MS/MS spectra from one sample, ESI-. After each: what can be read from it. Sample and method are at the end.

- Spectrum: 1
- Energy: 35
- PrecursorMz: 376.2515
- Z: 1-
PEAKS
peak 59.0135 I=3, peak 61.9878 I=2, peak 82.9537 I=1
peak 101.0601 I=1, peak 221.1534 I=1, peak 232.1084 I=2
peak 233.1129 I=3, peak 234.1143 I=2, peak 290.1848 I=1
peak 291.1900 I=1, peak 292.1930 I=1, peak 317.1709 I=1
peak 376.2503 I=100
Formula: undetermined. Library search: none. RT 1.1 min.

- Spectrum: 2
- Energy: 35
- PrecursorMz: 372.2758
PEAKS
peak 59.0135 I=100 [C2H3O2-], peak 61.9880 I=66, peak 69.0477 I=11
peak 91.8850 I=13, peak 106.9047 I=12, peak 113.1211 I=13
peak 116.9002 I=13, peak 140.9417 I=16, peak 149.9806 I=11
Ion formula probably C20H38NO5-. RT 1.2 min.

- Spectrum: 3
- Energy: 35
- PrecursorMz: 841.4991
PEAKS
peak 78.9585 I=20 [O3P-], peak 83.9189 I=15, peak 112.1447 I=14
peak 149.9832 I=20, peak 149.9977 I=31, peak 150.0053 I=17
peak 152.9954 I=45 [C3H6O5P-], peak 242.1413 I=17, peak 253.2169 I=100 [C16H29O2-]
peak 281.2483 I=39 [C18H33O2-], peak 299.2994 I=17, peak 326.8643 I=16
peak 389.2096 I=24 [C19H34O6P-], peak 407.2195 I=19 [C19H36O7P-], peak 428.4695 I=17
peak 539.2612 I=17, peak 548.7192 I=14, peak 565.6531 I=16
peak 565.7082 I=14, peak 572.1163 I=16, peak 582.7578 I=15
peak 643.4330 I=50 [C35H64O8P-]
Ion formula probably C41H79O13P2-. RT 1.3 min.
Structure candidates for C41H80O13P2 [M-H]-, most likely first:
  0.20 CCCCCCC=CCCCCCCCC(=O)OCC(COP(=O)(O)OCC(O)COP(=O)(O)O)OC(=O)CCCCCCCCCCCCCCCCCC
  0.17 CCCCCCCCCC=CCCCCC(=O)OCC(COP(=O)(O)OCC(O)COP(=O)(O)O)OC(=O)CCCCCCCCCCCCCCCCCC
  0.63 something else

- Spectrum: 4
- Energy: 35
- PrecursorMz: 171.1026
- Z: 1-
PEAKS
peak 51.9354 I=20, peak 59.0135 I=18 [C2H3O2-], peak 83.0498 I=100 [C5H7O-]
peak 121.9251 I=17, peak 127.0761 I=24 [C7H11O2-], peak 141.0899 I=19
peak 171.1020 I=50 [C9H15O3- (precursor)]
Ion C9H15O3-, likely [M-H]- of C9H16O3; structure open. RT 1.3 min.

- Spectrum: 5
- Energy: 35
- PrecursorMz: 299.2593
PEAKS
peak 59.0135 I=9 [C2H3O2-], peak 149.9944 I=2, peak 150.0034 I=2
peak 185.0081 I=3, peak 223.0276 I=16, peak 224.0281 I=2
peak 251.2374 I=3, peak 253.2169 I=100 [C16H29O2-], peak 253.2531 I=43 [C17H33O-]
peak 254.2199 I=7, peak 256.2361 I=9, peak 282.9951 I=2
peak 299.2587 I=62 [C18H35O3- (precursor)]
Ion formula probably C18H35O3-. This ion alone may not settle the call. RT 1.0 min.

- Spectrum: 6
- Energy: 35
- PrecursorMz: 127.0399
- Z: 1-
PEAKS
peak 58.8816 I=4, peak 59.0135 I=45 [C2H3O2-], peak 67.7721 I=4
peak 83.0498 I=100 [C5H7O-], peak 92.7188 I=5, peak 98.8671 I=4
The ion is C6H7O3-. RT 1.3 min.

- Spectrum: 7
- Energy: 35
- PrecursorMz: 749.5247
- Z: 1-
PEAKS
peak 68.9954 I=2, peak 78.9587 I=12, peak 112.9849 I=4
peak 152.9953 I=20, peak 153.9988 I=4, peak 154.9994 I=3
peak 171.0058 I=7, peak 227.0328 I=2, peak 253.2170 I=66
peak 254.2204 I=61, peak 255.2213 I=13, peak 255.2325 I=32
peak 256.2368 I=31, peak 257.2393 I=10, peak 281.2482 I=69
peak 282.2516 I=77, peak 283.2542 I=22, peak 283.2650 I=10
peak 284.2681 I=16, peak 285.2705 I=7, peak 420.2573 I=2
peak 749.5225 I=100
The ion is C40H76O10P-. What was isolated is the M+2 isotope of that ion. RT 1.0 min.

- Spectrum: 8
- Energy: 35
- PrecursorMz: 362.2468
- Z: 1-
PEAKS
peak 59.0133 I=18, peak 78.9587 I=87 [O3P-], peak 93.9963 I=6
peak 137.8353 I=7, peak 140.0111 I=29 [C2H7NO4P-], peak 145.1008 I=7
peak 147.9866 I=6, peak 186.0599 I=6, peak 193.9133 I=6
peak 205.7787 I=7, peak 283.9191 I=6, peak 288.1836 I=8
peak 362.2462 I=100 [C18H37NO4P- (precursor)]
The ion is C18H37NO4P-. A better scan would help confirm this. RT 1.4 min.

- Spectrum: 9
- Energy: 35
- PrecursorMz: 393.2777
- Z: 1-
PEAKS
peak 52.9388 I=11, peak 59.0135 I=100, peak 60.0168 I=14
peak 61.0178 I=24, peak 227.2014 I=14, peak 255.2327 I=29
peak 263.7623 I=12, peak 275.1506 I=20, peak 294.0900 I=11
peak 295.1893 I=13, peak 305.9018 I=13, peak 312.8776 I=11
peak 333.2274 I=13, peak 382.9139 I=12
Ranked ion formulas (unconfirmed): C20H42O5P-, score 0.29; C21H42ClO4-, score 0.25. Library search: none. RT 1.1 min.

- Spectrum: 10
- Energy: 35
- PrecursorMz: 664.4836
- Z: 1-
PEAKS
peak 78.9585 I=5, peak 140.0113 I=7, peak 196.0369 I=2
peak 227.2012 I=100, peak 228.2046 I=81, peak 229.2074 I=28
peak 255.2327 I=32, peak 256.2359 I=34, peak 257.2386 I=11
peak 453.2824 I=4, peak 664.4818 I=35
Ion formula probably C35H69NO8P-. What was isolated is the M+2 isotope of that ion. RT 1.4 min.

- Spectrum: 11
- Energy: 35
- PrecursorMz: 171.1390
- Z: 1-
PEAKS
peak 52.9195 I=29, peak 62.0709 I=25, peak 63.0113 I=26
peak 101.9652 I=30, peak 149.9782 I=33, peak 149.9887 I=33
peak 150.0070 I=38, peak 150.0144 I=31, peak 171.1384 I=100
Ion formula probably C10H19O2-. Some main peaks are unassigned, so the spectrum may be mixed. RT 1.2 min.

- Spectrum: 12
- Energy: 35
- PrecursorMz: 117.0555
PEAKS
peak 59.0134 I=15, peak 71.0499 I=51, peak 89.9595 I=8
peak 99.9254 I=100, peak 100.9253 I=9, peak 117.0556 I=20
The ion is C5H9O3-. RT 1.4 min.

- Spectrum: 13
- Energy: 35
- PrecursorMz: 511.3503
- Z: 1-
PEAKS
peak 54.9873 I=3, peak 57.9751 I=4, peak 59.0135 I=18 [C2H3O2-]
peak 76.9186 I=3, peak 84.0073 I=3, peak 91.1162 I=3
peak 127.0393 I=5 [C6H7O3-], peak 138.0784 I=4, peak 189.0681 I=4
peak 225.1602 I=7 [C12H21N2O2-], peak 295.2793 I=4, peak 318.7398 I=4
peak 411.7931 I=3, peak 433.3187 I=5, peak 451.3284 I=100 [C24H43N4O4-]
peak 452.3322 I=8
Tentatively O=C1CCCCC(=O)NCCCCCCNC(=O)CCCCC(=O)NCCCCCCN1 (C24H44N4O4, [M+CH3COO]-). Class: Lactams. RT 1.4 min.
Structure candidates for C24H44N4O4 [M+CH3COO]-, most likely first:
  0.64 O=C1CCCCC(=O)NCCCCCCNC(=O)CCCCC(=O)NCCCCCCN1
  0.36 something else

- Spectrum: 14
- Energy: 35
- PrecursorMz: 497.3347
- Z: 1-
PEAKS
peak 220.1970 I=12, peak 224.1136 I=12 [C8H18NO6-], peak 235.2840 I=12
peak 248.2253 I=12 [C16H28N2-•], peak 402.8200 I=12, peak 450.5352 I=11
peak 451.3278 I=100 [C24H43N4O4-], peak 452.3316 I=16
Ion formula probably C25H45N4O6-. A better scan would help confirm this. RT 1.4 min.

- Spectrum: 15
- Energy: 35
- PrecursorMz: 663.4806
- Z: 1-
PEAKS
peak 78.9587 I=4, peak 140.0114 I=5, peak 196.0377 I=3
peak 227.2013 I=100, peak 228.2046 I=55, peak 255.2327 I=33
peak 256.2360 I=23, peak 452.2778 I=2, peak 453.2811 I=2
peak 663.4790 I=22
[M-H]- of PE 30:0, C35H70NO8P. What was isolated is the M+1 isotope of that ion. RT 1.3 min.

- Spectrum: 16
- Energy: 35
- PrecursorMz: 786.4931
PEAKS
peak 78.9584 I=5 [O3P-], peak 140.0110 I=3, peak 152.9952 I=5 [C3H6O5P-]
peak 196.0376 I=2, peak 253.2169 I=100 [C16H29O2-], peak 254.2203 I=5
peak 255.2328 I=18 [C16H31O2-], peak 281.2483 I=4 [C18H33O2-], peak 389.2094 I=3
peak 452.2776 I=2, peak 686.4763 I=5 [C37H69NO8P-], peak 688.4908 I=15 [C37H71NO8P-]
peak 786.4915 I=8 [C41H73NO11P- (precursor)]
Ion C41H73NO11P-, likely [M-H]- of C41H74NO11P; structure open. Class: Glycerophospholipids. RT 1.3 min.

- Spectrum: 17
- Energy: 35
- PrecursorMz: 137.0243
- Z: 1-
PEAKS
peak 65.0392 I=6 [C5H5-], peak 93.0342 I=100 [C6H5O-], peak 99.9252 I=7
peak 137.0238 I=9 [C7H5O3- (precursor)]
Ion C7H5O3-, likely [M-H]- of C7H6O3; structure open. Class: Benzene and substituted derivatives. RT 1.2 min.
Structure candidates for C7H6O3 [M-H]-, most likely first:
  0.30 Salicylic acid, O=C(O)c1ccccc1O
  0.07 4-Hydroxybenzoic acid, O=C(O)c1ccc(O)cc1
  0.04 3,4-Dihydroxybenzaldehyde, O=Cc1ccc(O)c(O)c1
  0.59 something else

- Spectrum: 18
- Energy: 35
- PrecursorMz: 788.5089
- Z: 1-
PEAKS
peak 61.9878 I=3, peak 78.9587 I=7 [O3P-], peak 140.0110 I=3
peak 152.9956 I=11 [C3H6O5P-], peak 253.2169 I=100 [C16H29O2-], peak 254.2205 I=10
peak 255.2328 I=53 [C16H31O2-], peak 281.2487 I=17 [C18H33O2-], peak 282.2516 I=3
peak 389.2090 I=3, peak 391.2248 I=6 [C19H36O6P-], peak 688.4888 I=11 [C37H71NO8P-]
peak 690.5013 I=2, peak 714.5064 I=8 [C39H73NO8P-], peak 715.5087 I=3
peak 788.5054 I=17 [C41H75NO11P- (precursor)]
Ion C41H75NO11P-, likely [M-H]- of C41H76NO11P; structure open. Class: Glycerophospholipids. RT 1.3 min.

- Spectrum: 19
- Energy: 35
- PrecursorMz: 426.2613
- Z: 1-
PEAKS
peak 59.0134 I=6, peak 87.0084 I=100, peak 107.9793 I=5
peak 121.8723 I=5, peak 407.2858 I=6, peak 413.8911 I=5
Formula: undetermined. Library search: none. RT 1.5 min.

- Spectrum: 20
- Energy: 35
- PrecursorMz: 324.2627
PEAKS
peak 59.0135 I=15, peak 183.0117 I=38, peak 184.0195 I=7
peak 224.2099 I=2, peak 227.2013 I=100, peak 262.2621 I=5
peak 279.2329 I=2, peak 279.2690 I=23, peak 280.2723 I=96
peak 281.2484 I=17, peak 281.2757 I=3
Ion C20H35O3-, likely [M-H]- of C20H36O3; structure open. What was isolated is the M+1 isotope of that ion. RT 1.1 min.

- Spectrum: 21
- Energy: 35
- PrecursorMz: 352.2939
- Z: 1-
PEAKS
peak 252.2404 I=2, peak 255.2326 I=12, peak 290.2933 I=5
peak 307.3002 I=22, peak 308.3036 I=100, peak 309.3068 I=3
The ion is C22H39O3-. What was isolated is the M+1 isotope of that ion. RT 1.0 min.

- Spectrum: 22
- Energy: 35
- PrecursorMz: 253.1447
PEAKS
peak 51.0122 I=5, peak 144.9865 I=4, peak 189.0259 I=4
peak 209.1543 I=100 [C13H21O2-], peak 210.1575 I=4
Ion C14H21O4-, likely [M-H]- of C14H22O4; structure open. A better scan would help confirm this. The spectrum may be mixed. RT 1.2 min.
Structure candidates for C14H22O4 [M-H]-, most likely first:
  0.29 C=C1C(=O)OC(CCCCCCCC)C1C(=O)O
  0.06 4-methyl-2-octyl-5-oxo-2H-furan-3-carboxylic acid, CCCCCCCCC1OC(=O)C(C)=C1C(=O)O
  0.65 something else

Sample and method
Organism: Vibrio cholerae
MS platform: Thermo Fusion Orbitrap
Study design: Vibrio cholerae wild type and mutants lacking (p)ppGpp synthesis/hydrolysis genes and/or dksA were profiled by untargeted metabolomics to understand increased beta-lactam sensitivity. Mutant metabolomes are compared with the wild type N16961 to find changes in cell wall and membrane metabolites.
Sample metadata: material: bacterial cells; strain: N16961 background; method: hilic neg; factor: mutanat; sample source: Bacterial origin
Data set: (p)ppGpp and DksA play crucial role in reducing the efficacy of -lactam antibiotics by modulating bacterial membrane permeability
